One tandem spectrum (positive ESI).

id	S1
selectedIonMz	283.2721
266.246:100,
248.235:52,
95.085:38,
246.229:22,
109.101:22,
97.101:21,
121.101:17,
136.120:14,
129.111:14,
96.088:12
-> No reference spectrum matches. No confident formula. Neutral losses: NH3 to 266.246, H2O + NH3 to 248.235. Fragments with one fitting formula: 97.101 C7H13+, 95.085 C7H11+. RT 21.8 min.

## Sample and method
Source: Homo sapiens
Mass spectrometer: LTQ Orbitrap Velos
Preparation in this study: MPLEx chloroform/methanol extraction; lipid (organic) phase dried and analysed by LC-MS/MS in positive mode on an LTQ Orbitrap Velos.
Sample: time: 18 hours; treatment: mock infection; method: lipidomics, positive mode; material: Calu-3 2B4 cells
Project: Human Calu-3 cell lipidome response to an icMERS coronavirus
